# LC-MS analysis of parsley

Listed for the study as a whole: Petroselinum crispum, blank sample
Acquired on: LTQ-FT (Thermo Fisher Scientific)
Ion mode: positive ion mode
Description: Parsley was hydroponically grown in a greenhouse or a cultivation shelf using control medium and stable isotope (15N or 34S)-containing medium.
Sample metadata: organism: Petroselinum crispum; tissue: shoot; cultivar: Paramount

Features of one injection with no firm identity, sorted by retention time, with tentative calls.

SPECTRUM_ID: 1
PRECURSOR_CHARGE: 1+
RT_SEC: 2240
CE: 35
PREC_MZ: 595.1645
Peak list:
	mass=435.2433 height=214
	mass=457.1655 height=432
	mass=458.2913 height=725
	mass=459.1235 height=2021
	mass=475.1502 height=173
	mass=476.1648 height=178
	mass=477.1081 height=847
	mass=483.1032 height=207
	mass=501.2347 height=348
	mass=511.1133 height=118
	mass=512.7180 height=313
	mass=513.3405 height=637
	mass=525.1961 height=317
	mass=531.1674 height=1267
	mass=543.1922 height=619
	mass=559.1987 height=197
	mass=561.1154 height=2330
	mass=577.1716 height=212
	mass=579.1351 height=10000 assignment=C26H27O15+ (CH4 lost)
Result: Ion formula probably C27H31O15+. A better scan would help confirm this.

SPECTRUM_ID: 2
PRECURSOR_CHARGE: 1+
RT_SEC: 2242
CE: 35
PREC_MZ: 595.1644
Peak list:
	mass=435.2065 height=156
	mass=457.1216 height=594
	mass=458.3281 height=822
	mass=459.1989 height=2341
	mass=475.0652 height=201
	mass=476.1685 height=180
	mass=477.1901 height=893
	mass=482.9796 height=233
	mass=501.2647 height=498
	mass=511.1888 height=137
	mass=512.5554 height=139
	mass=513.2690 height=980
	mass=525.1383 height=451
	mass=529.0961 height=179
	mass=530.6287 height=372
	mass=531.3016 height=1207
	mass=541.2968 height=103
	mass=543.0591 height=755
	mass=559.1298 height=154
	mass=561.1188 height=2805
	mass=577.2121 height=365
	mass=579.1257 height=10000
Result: Ion formula probably C27H31O15+. A better scan would help confirm this. Much of the strong signal is not assigned to this ion.

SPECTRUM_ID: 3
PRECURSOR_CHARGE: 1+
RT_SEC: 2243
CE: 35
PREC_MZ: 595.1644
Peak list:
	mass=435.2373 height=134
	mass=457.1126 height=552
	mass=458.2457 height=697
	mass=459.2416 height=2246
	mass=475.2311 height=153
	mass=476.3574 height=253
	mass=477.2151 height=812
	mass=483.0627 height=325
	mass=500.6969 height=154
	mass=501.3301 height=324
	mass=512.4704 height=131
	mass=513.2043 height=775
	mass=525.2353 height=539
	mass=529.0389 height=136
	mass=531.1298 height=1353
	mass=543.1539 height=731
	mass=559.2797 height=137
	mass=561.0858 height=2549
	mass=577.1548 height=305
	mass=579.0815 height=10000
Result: Ion formula probably C27H31O15+. Much of the strong signal is not assigned to this ion.

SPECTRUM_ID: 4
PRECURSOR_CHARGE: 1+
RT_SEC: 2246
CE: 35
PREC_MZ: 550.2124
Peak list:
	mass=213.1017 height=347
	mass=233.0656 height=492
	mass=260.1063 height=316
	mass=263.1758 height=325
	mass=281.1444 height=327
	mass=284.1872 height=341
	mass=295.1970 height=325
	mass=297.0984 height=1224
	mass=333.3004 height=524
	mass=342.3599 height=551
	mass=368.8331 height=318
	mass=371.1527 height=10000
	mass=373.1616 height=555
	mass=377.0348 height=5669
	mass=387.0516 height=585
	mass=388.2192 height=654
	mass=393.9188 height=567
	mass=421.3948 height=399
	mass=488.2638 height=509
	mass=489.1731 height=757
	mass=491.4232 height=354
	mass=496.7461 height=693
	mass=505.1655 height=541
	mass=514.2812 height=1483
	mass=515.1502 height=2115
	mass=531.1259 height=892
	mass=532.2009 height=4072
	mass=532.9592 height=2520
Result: Precursor loses H2O to 532.2009. No confident formula. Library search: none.

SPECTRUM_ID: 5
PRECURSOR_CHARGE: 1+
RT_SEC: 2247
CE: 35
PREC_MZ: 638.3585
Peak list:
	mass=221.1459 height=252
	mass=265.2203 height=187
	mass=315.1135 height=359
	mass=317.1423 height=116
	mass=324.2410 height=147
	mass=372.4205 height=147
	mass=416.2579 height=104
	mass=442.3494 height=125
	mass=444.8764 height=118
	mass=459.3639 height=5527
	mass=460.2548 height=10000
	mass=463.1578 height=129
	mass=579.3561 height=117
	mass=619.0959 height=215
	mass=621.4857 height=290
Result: Formula candidates: C30H58NO9P2+, score 0.33. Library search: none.

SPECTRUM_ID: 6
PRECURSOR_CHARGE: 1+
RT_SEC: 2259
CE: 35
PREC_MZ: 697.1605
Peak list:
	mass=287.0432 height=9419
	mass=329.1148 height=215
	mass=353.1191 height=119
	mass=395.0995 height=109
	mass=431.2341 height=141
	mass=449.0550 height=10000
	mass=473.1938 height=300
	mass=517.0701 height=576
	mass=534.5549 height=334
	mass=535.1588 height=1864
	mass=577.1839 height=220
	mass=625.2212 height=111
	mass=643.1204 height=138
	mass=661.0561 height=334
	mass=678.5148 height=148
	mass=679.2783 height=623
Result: Formula candidates: C24H34N4O18P+, score 0.22. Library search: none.

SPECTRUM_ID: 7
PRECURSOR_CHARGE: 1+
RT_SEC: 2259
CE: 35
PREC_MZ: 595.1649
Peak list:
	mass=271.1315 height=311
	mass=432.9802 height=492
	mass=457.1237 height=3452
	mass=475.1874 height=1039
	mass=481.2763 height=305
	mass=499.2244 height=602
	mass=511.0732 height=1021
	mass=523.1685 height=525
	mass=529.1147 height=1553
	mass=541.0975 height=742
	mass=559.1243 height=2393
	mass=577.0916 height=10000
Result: Ion formula probably C27H31O15+. A better scan would help confirm this. Much of the strong signal is not assigned to this ion.

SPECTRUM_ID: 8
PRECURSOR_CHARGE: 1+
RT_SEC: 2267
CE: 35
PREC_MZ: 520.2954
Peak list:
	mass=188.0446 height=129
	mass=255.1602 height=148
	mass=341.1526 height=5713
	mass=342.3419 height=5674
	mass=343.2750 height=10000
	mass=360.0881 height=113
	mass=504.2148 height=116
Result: Formula candidates: C25H48NO6P2+, score 0.40. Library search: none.
